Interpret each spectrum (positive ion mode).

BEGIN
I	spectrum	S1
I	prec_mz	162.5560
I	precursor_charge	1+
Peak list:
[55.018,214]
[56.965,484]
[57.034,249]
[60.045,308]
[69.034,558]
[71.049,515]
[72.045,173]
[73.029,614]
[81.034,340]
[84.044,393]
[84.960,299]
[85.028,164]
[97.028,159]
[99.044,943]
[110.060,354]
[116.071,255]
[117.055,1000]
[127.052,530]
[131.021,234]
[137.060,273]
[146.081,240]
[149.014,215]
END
No confident formula. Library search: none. RT = 0.6 min

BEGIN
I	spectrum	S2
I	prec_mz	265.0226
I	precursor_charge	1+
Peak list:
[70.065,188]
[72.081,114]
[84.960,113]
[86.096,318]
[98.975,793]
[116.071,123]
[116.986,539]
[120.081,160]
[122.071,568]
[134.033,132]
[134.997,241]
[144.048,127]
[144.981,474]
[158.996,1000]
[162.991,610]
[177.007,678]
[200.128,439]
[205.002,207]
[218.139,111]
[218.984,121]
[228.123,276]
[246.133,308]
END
Neutral losses: C2H4O2 to 205.002, C6H12O6 to 84.960. Low-mass fragments fit 116.071 C5H10NO2+, 70.065 C4H8N+. No confident formula. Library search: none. RT = 0.8 min

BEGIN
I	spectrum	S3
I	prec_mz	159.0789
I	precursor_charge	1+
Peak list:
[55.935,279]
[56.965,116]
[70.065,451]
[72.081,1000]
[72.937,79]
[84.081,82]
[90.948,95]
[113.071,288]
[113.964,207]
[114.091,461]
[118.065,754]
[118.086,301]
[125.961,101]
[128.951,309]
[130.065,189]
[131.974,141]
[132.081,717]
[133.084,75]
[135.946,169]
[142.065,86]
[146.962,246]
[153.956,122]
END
Low-mass fragments fit 130.065 C9H8N+, 118.065 C8H8N+. No confident formula. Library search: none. RT = 0.9 min

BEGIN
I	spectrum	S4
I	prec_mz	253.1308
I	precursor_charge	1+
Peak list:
[60.045,84] [C2H6NO+]
[70.065,90] [C4H8N+]
[72.081,29]
[84.044,24]
[84.081,46] [C5H10N+]
[86.096,38]
[110.071,1000] [C5H8N3+]
[111.075,58]
[116.071,115] [C5H10NO2+]
[120.081,158] [C8H10N+]
[129.102,21]
[137.046,30]
[138.066,48] [C6H8N3O+]
[139.050,27]
[156.077,181] [C6H10N3O2+ loss of C5H7NO]
[166.064,20]
[166.086,145] [C9H12NO2+ loss of C2H5N3O]
[207.111,29]
[235.119,501] [C11H15N4O2+ loss of H2O]
[236.123,86]
[253.128,82] [C11H17N4O3+ precursor]
END
[M+H]+ of C11H16N4O3; a weak lead is Histidylproline, NC(Cc1c[nH]cn1)C(=O)N1CCCC1C(=O)O or something close to it. (p = 0.60). RT = 1.0 min.
Possible structures for C11H16N4O3 [M+H]+ (probability): 0.46 Histidylproline, NC(Cc1c[nH]cn1)C(=O)N1CCCC1C(=O)O; 0.03 Pro-His, O=C(O)C(Cc1cnc[nH]1)NC(=O)C1CCCN1; 0.51 not listed

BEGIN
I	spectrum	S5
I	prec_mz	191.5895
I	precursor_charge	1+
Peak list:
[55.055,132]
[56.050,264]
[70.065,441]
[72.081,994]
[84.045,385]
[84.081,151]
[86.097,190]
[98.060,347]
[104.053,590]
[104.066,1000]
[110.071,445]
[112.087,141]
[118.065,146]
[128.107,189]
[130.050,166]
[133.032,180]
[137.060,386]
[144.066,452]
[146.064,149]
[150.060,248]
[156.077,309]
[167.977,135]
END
No confident formula. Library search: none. RT = 1.1 min

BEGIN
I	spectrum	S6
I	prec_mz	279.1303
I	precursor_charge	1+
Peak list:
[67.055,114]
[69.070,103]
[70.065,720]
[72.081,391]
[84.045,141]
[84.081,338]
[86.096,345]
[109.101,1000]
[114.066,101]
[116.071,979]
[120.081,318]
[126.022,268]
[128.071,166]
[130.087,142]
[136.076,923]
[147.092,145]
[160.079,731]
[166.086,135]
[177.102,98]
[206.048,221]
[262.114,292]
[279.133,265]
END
Low-mass fragments fit 120.081 C8H10N+, 116.071 C5H10NO2+, 109.101 C8H13+, 86.096 C5H12N+, 84.081 C5H10N+, 84.045 C4H6NO+, 72.081 C4H10N+, 70.065 C4H8N+, 69.070 C5H9+, 67.055 C5H7+. No confident formula. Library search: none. RT = 1.5 min

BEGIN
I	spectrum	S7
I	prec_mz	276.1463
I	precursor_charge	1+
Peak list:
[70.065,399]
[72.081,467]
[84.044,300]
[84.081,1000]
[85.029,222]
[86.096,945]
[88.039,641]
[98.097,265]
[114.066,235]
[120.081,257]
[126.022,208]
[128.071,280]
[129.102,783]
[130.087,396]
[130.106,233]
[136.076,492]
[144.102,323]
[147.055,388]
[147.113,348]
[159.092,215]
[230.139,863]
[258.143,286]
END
Low-mass fragments fit 159.092 C10H11N2+, 147.113 C6H15N2O2+, 120.081 C8H10N+, 98.097 C6H12N+, 88.039 C3H6NO2+, 86.096 C5H12N+, 85.029 C4H5O2+, 84.081 C5H10N+, 84.044 C4H6NO+, 72.081 C4H10N+, 70.065 C4H8N+. Candidate ion formulas, none certain: C13H18N5O2+ (score 0.39, explains 92%). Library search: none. RT = 1.6 min

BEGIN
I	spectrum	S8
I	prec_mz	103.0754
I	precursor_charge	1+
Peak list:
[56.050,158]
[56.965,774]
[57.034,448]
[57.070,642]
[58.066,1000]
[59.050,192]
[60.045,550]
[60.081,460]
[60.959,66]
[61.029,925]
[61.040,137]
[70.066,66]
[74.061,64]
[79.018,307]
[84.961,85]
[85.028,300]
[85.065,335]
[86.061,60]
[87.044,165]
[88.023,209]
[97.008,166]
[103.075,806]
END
Likely formula C5H10O2 ([M+H]+, ion C5H11O2+). RT = 2.2 min

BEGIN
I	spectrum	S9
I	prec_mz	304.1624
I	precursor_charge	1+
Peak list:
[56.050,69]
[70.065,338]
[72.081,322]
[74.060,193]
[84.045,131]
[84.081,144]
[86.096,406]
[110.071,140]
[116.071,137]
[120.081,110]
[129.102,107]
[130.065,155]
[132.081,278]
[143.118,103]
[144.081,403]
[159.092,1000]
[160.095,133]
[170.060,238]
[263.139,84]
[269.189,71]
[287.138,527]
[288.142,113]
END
Low-mass fragments fit 132.081 C9H10N+, 120.081 C8H10N+, 116.071 C5H10NO2+, 86.096 C5H12N+, 84.081 C5H10N+, 84.045 C4H6NO+, 74.060 C3H8NO+, 72.081 C4H10N+, 70.065 C4H8N+, 56.050 C3H6N+. Candidate ion formulas, none certain: C14H23N3NaO3+ (score 0.21, explains 93%). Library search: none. RT = 2.3 min

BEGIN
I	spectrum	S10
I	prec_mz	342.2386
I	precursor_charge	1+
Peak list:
[69.070,38]
[70.065,999] [C4H8N+]
[71.069,44]
[72.081,194] [C4H10N+]
[84.044,52] [C4H6NO+]
[84.081,91] [C5H10N+]
[86.097,1000] [C5H12N+]
[87.100,43]
[110.071,72] [C5H8N3+]
[116.071,394] [C5H10NO2+]
[118.086,36]
[120.081,46] [C8H10N+]
[129.102,67] [C6H13N2O+]
[182.118,81] [C10H16NO2+]
[183.150,188] [C10H19N2O+]
[185.165,37]
[199.181,230] [C11H23N2O+]
[211.144,136] [C11H19N2O2+]
[227.176,95] [C12H23N2O2+]
[229.155,843] [C11H21N2O3+]
[230.158,131]
[342.239,107] [C17H32N3O4+ precursor]
END
Likely formula C17H31N3O4 ([M+H]+, ion C17H32N3O4+). Likely class: Carboxylic acids and derivatives. (p = 0.98). RT = 2.3 min.
Possible structures for C17H31N3O4 [M+H]+ (probability): 0.13 diprotin A, CCC(C)C(N)C(=O)N1CCCC1C(=O)NC(C(=O)O)C(C)CC; 0.05 Ile-Leu-Pro, CCC(C)C(N)C(=O)NC(CC(C)C)C(=O)N1CCCC1C(=O)O; 0.04 Ile-Ile-Pro, CCC(C)C(N)C(=O)NC(C(=O)N1CCCC1C(=O)O)C(C)CC; 0.78 not listed

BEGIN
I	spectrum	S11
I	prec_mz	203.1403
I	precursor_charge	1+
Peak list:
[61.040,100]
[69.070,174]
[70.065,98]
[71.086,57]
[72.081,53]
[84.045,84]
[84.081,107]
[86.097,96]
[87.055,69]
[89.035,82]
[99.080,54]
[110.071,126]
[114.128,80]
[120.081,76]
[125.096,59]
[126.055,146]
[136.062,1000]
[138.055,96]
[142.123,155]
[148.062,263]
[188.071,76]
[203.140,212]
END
Best ion formula, uncertain: C9H19N2O3+. This ion alone may not settle the call. RT = 2.3 min

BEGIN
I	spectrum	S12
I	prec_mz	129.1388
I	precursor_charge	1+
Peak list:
[55.055,55] [C4H7+ loss of C3H10N2]
[57.034,24]
[58.066,112] [C3H8N+ loss of C4H9N]
[70.065,48] [C4H8N+ loss of C3H9N]
[72.081,467] [C4H10N+ loss of C3H7N]
[73.084,30]
[74.024,38]
[82.065,37]
[83.049,51]
[84.045,164]
[84.081,646] [C5H10N+ loss of C2H7N]
[85.040,26]
[85.084,27]
[87.004,256]
[96.009,29]
[97.008,106]
[103.054,25]
[112.112,1000] [C7H14N+ loss of NH3]
[113.116,95]
[113.964,83]
[120.024,29]
[129.139,422] [C7H17N2+ precursor]
END
Likely formula C7H16N2 ([M+H]+, ion C7H17N2+). (p = 0.77). RT = 2.4 min.
Possible structures for C7H16N2 [M+H]+ (probability): 0.13 3-pyrrolidin-1-ylpropan-1-amine, NCCCN1CCCC1; 0.05 1,5-diazonane, C1CCNCCCNC1; 0.82 not listed

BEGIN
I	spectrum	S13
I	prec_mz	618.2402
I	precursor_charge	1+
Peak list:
[70.065,146] [C4H8N+]
[72.081,51] [C4H10N+]
[84.081,40]
[86.096,153] [C5H12N+]
[120.082,39]
[126.022,29]
[136.076,36]
[148.004,1000]
[229.155,41] [C14H22NaO+]
[337.252,61]
[359.236,44]
[377.245,31]
[395.256,318]
[396.259,89]
[462.267,28]
[484.250,187]
[485.253,56]
[502.260,197]
[503.262,65]
[520.271,245] [C26H43NNaO6S+ loss of H2O4S]
[521.276,70]
[538.283,52] [C26H45NNaO7S+ loss of SO3]
END
[M+Na]+ of C26H45NO10S2; a weak lead is 3-Sulfocholyltaurine, CC(CCC(=O)NCCS(=O)(=O)O)C1CCC2C3C(O)CC4CC(OS(=O)(=O)O)CCC4(C)C3CC(O)C12C or something close to it. Likely class: Steroids and steroid derivatives. (p = 0.51). RT = 3.0 min.
Possible structures for C26H45NO10S2 [M+Na]+ (probability): 0.14 3-Sulfocholyltaurine, CC(CCC(=O)NCCS(=O)(=O)O)C1CCC2C3C(O)CC4CC(OS(=O)(=O)O)CCC4(C)C3CC(O)C12C; 0.04 CC(CCC(=O)NCCS(=O)(=O)O)C1CCC2C3C(OS(=O)(=O)O)CC4CC(O)CCC4(C)C3CC(O)C12C; 0.82 not listed

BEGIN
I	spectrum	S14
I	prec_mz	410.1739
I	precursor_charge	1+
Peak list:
[70.065,87] [C4H8N+]
[86.097,41] [C5H12N+]
[120.081,33]
[126.022,33]
[138.092,38]
[165.128,21]
[168.102,23]
[180.102,166] [C10H14NO2+]
[231.149,46] [C14H19N2O+]
[243.149,1000] [C15H19N2O+]
[244.152,184]
[267.149,21]
[274.143,28]
[285.159,512] [C17H21N2O2+]
[286.162,115]
[410.174,126] [C19H28N3O5S+ precursor]
END
Best ion formula, uncertain: C19H28N3O5S+. (p = 0.58). RT = 3.0 min

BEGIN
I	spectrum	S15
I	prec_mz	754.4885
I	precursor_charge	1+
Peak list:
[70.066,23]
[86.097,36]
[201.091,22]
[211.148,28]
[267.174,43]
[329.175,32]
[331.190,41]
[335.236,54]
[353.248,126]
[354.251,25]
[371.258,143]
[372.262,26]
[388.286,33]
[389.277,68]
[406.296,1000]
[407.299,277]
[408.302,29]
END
Candidate ion formulas, none certain: C44H68NO9+ (score 0.16, explains 94%). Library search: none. RT = 3.5 min

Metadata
Organism or sample type: Mus musculus
MS platform: Q-Exactive
Preparation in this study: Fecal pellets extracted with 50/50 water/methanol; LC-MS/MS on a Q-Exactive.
Latitude and longitude as deposited: 32.84 N, 117.26 W
Time: collection 11
Setting: On counter
Dose: 8 weeks
Extract: 50/50 water/methanol
Cage: 3
Medium: high-fat diet
Material: feces
Genotype: LDLR knockout
Treatment: room air control
Data set: Mouse Fecal Metabolites
